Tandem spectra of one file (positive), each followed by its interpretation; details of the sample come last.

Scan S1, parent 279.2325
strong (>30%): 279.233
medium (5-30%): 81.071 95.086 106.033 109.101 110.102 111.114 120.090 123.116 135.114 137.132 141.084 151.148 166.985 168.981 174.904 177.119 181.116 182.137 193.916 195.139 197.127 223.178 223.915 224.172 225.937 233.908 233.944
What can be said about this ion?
Composition C18H31O2+; not identified further. RT = 9.7 min

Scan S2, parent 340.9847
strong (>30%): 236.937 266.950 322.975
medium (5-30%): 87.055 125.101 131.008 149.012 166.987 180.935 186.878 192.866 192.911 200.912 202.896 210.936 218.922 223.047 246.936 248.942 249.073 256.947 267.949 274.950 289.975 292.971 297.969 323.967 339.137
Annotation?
Mass differences fit H2O to 322.975. Small ions: 87.055 C3H7N2O+. RT = 9.8 min

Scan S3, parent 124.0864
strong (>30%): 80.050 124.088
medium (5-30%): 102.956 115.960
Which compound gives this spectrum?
Likely formula C6H9N3 ([M+H]+, ion C6H10N3+). (p = 0.85). RT = 10.0 min.
Peak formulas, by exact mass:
m/z 80.050 C5H6N+ (loss of CH4N2)
m/z 124.088 C6H10N3+ precursor

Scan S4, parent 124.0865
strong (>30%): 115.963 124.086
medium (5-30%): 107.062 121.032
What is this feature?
Composition C6H10N3+; not identified further. This scan alone may not settle the call. RT = 9.9 min

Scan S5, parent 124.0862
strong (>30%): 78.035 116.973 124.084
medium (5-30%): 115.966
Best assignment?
Composition C6H10N3+; not identified further. This scan alone may not settle the call. RT = 9.8 min

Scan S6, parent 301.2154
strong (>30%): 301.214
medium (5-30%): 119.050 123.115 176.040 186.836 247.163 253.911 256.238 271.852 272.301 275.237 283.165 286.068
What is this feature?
Composition C18H30NaO2+; not identified further. This ion alone may not settle the call. RT = 9.7 min

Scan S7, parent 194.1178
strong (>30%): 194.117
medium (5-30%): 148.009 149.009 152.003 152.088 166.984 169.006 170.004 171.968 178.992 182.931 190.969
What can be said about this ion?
Tentative composition C11H16NO2+. RT = 9.9 min

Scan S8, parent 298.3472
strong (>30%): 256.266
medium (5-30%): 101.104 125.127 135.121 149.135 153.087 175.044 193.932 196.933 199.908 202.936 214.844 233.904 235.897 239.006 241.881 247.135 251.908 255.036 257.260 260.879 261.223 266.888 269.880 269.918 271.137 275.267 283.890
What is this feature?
Tentative composition C20H44N+. Much of the strong signal is not assigned to this ion. RT = 9.9 min

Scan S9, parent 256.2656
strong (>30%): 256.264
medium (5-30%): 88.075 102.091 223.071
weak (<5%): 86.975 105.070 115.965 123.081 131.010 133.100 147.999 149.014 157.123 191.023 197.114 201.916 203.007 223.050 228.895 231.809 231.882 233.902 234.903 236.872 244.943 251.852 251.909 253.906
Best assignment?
Tentative composition C16H34NO+. This spectrum alone may not be enough to confirm it. RT = 9.8 min

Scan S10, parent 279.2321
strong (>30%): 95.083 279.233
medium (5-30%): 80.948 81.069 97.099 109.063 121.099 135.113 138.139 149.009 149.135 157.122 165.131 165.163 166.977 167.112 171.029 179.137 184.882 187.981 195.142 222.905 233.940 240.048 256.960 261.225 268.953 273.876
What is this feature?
Composition C18H31O2+; not identified further. Much of the strong signal is not assigned to this ion. RT = 9.7 min

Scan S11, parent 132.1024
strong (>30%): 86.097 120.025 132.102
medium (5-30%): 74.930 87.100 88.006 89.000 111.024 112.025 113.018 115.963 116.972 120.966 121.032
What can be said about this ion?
Likely formula C6H13NO2 ([M+H]+, ion C6H14NO2+). RT = 10.0 min

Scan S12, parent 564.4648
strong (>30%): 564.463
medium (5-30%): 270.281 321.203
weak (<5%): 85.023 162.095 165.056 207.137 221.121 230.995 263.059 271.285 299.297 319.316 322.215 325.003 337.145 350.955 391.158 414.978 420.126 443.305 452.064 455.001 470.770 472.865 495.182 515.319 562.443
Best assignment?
Ranked ion formulas (unconfirmed): C34H62NO5+ (41% of fragment height). RT = 9.7 min

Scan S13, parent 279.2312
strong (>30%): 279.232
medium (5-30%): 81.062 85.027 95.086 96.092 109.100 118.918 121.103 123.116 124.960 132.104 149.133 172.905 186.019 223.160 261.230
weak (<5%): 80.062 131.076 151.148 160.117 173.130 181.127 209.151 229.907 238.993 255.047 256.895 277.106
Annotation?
Tentative composition C18H31O2+. RT = 9.7 min

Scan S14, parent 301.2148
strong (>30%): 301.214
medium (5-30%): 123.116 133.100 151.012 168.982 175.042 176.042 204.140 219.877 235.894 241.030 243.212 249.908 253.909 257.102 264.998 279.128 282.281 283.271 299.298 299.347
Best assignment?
Tentative composition C18H30NaO2+. This ion alone may not settle the call. RT = 9.7 min

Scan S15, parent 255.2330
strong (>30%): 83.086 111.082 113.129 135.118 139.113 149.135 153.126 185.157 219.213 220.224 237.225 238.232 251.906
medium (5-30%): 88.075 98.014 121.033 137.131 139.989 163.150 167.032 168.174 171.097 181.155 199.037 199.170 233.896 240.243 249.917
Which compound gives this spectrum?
Tentative composition C16H31O2+. Much of the strong signal is not assigned to this ion. RT = 10.0 min

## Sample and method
Species: Mus musculus
Acquired on: Bruker impact HD (Q-TOF)
Sample: time: embryonic day 17.5; material: maternal liver
Title: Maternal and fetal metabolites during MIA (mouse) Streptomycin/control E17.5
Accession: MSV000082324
